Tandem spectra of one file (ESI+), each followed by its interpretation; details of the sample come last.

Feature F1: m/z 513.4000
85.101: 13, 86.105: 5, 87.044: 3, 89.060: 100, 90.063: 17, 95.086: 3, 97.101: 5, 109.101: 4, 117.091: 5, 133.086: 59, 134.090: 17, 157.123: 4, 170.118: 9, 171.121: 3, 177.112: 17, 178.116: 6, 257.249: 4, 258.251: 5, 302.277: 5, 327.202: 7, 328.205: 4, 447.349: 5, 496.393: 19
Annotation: Ion formula probably C29H54NO6+. The selected precursor is its M+1 isotope peak. Retention time: 10.9 min.

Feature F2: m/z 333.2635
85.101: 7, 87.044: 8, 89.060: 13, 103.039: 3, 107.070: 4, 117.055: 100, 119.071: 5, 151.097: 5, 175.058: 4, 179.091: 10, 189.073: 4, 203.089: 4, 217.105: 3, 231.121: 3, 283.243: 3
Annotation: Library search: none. No confident formula. Low-mass fragments fit 151.097 C6H15O4+, 119.071 C5H11O3+, 117.055 C5H9O3+, 89.060 C4H9O2+, 87.044 C4H7O2+, 85.101 C6H13+. Retention time: 11.0 min.

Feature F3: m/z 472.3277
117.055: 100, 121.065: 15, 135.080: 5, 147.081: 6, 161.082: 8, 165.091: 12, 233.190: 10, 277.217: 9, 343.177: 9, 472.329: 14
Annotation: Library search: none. No confident formula. Low-mass fragments fit 165.091 C10H13O2+, 161.082 C7H13O4+, 135.080 C9H11O+, 121.065 C8H9O+, 117.055 C5H9O3+. Retention time: 11.7 min.

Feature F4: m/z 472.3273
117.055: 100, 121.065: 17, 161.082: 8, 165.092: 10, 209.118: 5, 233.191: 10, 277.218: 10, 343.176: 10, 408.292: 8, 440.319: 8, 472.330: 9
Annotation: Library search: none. No confident formula. Low-mass fragments fit 161.082 C8H9N4+, 121.065 C8H9O+, 117.055 C5H9O3+. Retention time: 12.2 min.

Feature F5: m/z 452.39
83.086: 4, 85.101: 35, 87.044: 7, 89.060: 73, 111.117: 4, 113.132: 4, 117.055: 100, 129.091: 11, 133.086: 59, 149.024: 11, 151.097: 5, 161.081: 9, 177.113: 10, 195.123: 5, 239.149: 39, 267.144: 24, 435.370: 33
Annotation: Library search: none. No confident formula. Low-mass fragments fit 133.086 C6H13O3+, 129.091 C7H13O2+, 117.055 C5H9O3+, 89.060 C4H9O2+, 87.044 C4H7O2+, 85.101 C6H13+. Commonly read as 133.086 (polyethylene glycol unit), 89.060 (polyethylene glycol unit), though other structures fit. Retention time: 11.0 min.

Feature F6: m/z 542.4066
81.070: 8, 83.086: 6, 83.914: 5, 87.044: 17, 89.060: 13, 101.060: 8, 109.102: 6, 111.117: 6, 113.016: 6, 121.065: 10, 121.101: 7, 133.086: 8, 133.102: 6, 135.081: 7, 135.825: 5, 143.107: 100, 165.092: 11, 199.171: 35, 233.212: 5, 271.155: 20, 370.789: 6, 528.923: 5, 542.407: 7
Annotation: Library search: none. No confident formula. Low-mass fragments fit 165.092 C10H13O2+, 143.107 C8H15O2+, 133.102 C10H13+, 133.086 C6H13O3+, 121.101 C9H13+, 121.065 C8H9O+, 111.117 C8H15+, 109.102 C8H13+, 101.060 C5H9O2+, 89.060 C4H9O2+, 87.044 C4H7O2+, 83.086 C6H11+, 81.070 C6H9+. Retention time: 11.3 min.

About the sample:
Source given for the study: environmental samples
Mass spectrometer: Q Exactive
Study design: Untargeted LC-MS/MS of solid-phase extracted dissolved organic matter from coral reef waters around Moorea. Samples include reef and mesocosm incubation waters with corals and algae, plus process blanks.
Extract: solid-phase extraction (PPL)
Material: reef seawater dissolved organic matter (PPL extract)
Setting: coral reef, Moorea
Title: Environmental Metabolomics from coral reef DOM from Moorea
